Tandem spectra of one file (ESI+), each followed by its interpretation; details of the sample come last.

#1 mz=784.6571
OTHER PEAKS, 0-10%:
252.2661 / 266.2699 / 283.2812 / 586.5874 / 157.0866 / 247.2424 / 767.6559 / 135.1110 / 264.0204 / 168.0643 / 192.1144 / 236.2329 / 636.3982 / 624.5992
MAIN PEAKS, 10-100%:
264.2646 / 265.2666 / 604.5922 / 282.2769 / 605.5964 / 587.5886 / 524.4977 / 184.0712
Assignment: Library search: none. Formula: undetermined. Precursor loses C6H12O6 to 604.5922. By mass alone: 135.1110 C5H15N2O2+. RT 11.9 min.

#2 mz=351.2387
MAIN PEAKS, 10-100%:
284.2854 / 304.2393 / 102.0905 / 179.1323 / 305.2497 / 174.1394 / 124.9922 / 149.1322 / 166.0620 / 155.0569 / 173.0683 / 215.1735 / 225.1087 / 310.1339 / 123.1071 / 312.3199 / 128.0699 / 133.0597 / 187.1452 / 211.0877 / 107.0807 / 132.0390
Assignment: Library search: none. Formula: undetermined. By mass alone: 149.1322 C11H17+. RT 12.7 min.

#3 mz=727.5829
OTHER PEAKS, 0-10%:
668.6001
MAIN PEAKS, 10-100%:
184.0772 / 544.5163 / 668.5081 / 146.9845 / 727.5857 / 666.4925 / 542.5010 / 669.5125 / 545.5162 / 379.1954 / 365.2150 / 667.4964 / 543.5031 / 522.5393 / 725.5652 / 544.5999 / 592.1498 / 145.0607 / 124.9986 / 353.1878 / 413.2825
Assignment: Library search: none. Formula: undetermined. Precursor loses C3H9N to 668.5081. RT 11.6 min.

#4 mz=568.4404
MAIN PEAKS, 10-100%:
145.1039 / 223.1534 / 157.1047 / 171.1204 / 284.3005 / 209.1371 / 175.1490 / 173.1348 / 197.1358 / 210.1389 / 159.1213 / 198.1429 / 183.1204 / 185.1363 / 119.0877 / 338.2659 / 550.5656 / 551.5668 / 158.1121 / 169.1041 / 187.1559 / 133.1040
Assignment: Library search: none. Formula: undetermined. RT 12.1 min.

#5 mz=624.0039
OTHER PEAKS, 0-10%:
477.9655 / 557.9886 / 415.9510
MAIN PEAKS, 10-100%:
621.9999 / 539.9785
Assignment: Likely inorganic or metal-containing ion. RT 12.4 min.

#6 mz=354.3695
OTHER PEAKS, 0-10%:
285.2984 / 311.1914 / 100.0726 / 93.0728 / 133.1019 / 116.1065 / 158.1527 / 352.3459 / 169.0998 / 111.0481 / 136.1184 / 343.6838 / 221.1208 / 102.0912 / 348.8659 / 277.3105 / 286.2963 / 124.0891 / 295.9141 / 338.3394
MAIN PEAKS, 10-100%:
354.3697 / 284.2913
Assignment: Best ion formula, uncertain: C23H48NO+. A better scan would help confirm this. RT 12.7 min.
Peak formulas, by exact mass: 102.0912: C5H12NO+; 116.1065: C6H14NO+; 158.1527: C9H20NO+; 284.2913: C18H38NO+ (C5H10 lost); 338.3394: C22H44NO+ (CH4 lost); 354.3697: precursor

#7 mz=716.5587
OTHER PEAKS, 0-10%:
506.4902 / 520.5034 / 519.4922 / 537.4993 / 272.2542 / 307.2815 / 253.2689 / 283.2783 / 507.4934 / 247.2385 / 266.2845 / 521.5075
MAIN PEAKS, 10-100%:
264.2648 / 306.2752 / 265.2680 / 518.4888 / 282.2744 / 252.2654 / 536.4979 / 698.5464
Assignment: Probably HexCer 34:1;O3, C40H77NO9, as [M+H]+. Some main peaks are unassigned, so the spectrum may be mixed. RT 12.8 min.

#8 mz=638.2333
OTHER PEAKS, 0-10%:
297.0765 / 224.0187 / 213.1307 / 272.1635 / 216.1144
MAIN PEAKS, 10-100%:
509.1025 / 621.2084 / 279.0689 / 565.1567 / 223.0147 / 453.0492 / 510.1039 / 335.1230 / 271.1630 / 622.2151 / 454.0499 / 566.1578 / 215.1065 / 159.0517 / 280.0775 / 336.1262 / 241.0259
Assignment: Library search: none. Ranked ion formulas (unconfirmed): C29H40N3O11S+, score 0.11. RT 12.3 min.

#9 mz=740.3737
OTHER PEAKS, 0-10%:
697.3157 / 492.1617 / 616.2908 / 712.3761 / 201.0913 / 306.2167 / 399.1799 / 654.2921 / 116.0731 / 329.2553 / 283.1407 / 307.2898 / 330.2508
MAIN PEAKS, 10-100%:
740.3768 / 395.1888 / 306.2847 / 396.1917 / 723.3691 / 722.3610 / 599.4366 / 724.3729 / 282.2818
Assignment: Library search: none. Formula: undetermined. Precursor loses H2O to 722.3610, CO to 712.3761. RT 11.7 min.

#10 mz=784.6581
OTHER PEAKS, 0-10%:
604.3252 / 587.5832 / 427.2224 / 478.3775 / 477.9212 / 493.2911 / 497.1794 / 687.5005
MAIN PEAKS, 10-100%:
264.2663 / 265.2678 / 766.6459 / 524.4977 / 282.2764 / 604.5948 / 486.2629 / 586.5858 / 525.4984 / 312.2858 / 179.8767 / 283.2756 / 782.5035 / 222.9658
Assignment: Ion C46H90NO8+, likely [M+H]+ of C46H89NO8; structure open. A better scan would help confirm this. RT 11.1 min.
Peak formulas, by exact mass: 264.2663: C18H34N+; 282.2764: C18H36NO+; 312.2858: C19H38NO2+; 524.4977: C33H66NO3+; 586.5858: C40H76NO+; 604.5948: C40H78NO2+; 766.6459: C46H88NO7+ (H2O lost)

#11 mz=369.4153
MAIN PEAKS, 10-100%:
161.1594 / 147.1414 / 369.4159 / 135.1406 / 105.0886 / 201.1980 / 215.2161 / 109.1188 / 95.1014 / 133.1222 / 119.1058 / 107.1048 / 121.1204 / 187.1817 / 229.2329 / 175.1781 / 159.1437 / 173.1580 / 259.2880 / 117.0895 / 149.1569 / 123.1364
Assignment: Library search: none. Formula: undetermined. By mass alone: 133.1222 C7H17O2+, 119.1058 C6H15O2+. RT 13.8 min.

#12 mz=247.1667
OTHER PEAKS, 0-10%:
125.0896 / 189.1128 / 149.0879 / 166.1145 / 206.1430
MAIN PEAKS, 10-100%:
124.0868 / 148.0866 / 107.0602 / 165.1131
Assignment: Best ion formula, uncertain: C12H19N6+. RT 16.2 min.
Peak formulas, by exact mass: 107.0602: C6H7N2+; 124.0868: C6H10N3+; 148.0866: C8H10N3+ (C4H9N3 lost); 165.1131: C8H13N4+ (C4H6N2 lost); 189.1128: C10H13N4+ (C2H6N2 lost)

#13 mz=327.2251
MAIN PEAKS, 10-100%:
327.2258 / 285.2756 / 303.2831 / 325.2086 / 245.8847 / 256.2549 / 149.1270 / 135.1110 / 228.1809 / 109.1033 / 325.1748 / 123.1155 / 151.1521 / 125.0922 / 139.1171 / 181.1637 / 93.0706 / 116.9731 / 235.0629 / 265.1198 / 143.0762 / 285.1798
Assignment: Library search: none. Formula: undetermined. By mass alone: 149.1270 C6H17N2O2+, 135.1110 C5H15N2O2+, 93.0706 C7H9+. RT 11.8 min.

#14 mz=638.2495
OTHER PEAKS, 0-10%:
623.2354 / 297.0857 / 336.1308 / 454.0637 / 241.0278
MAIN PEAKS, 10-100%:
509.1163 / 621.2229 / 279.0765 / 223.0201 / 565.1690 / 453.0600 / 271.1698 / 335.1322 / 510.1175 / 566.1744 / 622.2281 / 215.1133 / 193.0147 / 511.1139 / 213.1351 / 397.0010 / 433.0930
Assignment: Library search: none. Ranked ion formulas (unconfirmed): C36H36N3O8+, score 0.19. Precursor loses NH3 to 621.2229. RT 12.3 min.

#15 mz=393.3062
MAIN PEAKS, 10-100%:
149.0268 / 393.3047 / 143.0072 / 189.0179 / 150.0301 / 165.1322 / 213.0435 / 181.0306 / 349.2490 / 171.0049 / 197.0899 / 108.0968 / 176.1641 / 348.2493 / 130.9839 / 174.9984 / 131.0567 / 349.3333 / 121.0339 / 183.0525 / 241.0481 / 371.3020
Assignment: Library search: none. Formula: undetermined. Precursor loses C2H7N to 348.2493. RT 12.1 min.

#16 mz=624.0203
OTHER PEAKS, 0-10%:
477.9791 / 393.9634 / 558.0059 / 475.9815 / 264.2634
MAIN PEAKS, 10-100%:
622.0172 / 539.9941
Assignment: Likely inorganic or metal-containing ion. RT 12.6 min.

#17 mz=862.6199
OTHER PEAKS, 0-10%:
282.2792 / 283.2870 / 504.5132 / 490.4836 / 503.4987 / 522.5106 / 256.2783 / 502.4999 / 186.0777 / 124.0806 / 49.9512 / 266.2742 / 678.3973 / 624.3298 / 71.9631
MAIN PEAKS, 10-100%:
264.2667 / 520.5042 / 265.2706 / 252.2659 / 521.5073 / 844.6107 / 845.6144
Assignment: Probably Hex2Cer 34:1;O2, C46H87NO13, as [M+H]+. RT 12.5 min.
Peak formulas, by exact mass: 252.2659: C17H34N+; 264.2667: C18H34N+; 282.2792: C18H36NO+; 504.5132: C34H66NO+; 520.5042: C34H66NO2+; 678.3973: C33H60NO13+; 844.6107: C46H86NO12+ (H2O lost); 845.6144: C46H87NO12+•

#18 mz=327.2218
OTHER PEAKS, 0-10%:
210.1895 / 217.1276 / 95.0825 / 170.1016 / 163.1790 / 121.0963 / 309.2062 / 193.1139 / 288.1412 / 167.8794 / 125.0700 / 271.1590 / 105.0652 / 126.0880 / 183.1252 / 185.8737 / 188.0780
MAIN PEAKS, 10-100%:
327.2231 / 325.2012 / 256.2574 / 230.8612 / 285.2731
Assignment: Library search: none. Formula: undetermined. Precursor loses C4H8 to 271.1590. By mass alone: 170.1016 C6H12N5O+. RT 12.4 min.

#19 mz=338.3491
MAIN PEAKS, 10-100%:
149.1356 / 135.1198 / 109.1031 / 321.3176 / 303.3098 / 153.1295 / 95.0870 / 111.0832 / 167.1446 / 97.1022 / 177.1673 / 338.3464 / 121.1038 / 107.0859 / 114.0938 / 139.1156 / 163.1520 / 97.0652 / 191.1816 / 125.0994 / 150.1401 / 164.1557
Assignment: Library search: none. Formula: undetermined. Precursor loses H2O + NH3 to 303.3098. By mass alone: 107.0859 C8H11+, 97.0652 C6H9O+. RT 12.1 min.

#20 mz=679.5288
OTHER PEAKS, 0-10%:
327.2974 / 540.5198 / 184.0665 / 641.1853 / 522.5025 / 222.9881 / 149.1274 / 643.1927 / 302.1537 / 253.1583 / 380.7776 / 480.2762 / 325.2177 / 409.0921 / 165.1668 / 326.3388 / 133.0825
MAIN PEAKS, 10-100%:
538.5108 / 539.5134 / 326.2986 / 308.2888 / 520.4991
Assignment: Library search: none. Formula: undetermined. Precursor loses C2H8NO4P to 538.5108. By mass alone: 149.1274 C6H17N2O2+. RT 11.8 min.

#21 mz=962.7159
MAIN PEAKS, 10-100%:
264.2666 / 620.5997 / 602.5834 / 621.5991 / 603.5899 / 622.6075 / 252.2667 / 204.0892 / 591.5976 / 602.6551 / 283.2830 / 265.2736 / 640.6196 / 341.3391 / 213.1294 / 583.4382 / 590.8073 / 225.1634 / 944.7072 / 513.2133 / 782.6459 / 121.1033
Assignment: Probably Hex2Cer 40:1;O3, C52H99NO14, as [M+H]+. RT 11.2 min.
Peak formulas, by exact mass: 225.1634: C17H21+; 252.2667: C17H34N+; 264.2666: C18H34N+; 341.3391: C22H45O2+; 513.2133: C21H37O14+; 583.4382: C30H63O10+; 602.5834: C40H76NO2+; 602.6551: C42H84N+; 622.6075: C40H80NO3+; 640.6196: C40H82NO4+; 782.6459: C46H88NO8+

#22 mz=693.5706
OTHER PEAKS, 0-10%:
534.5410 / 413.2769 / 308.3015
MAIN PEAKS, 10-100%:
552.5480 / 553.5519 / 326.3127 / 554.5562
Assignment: Likely inorganic or metal-containing ion. RT 12.1 min.

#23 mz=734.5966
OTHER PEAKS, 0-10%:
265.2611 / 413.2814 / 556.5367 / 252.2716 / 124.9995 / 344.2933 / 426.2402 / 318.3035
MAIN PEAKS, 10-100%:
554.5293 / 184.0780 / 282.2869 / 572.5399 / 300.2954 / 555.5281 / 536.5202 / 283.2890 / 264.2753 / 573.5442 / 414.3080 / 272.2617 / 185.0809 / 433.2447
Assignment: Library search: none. Formula: undetermined. Precursor loses C6H10O5 to 572.5399, C6H12O6 to 554.5293. RT 12.2 min.

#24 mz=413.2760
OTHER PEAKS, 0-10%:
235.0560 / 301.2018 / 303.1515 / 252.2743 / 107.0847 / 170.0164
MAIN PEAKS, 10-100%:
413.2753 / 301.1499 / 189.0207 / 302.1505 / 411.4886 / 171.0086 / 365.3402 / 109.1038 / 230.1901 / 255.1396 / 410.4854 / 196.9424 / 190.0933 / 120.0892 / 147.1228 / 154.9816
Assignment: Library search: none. Formula: undetermined. By mass alone: 147.1228 C5H15N4O+, 107.0847 C8H11+. RT 12.1 min.

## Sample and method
Species: Homo sapiens
Instrument: maXis
Preparation in this study: C18 reversed-phase LC-MS/MS, positive polarity, maXis instrument.
Sample metadata: clinical group: inflammatory bowel disease; material: stool; method: C18 LC-MS/MS, positive mode, maXis
Title: IBD Biobank Stool Samples - C18-LC-MS/MS Positive Polarity
MassIVE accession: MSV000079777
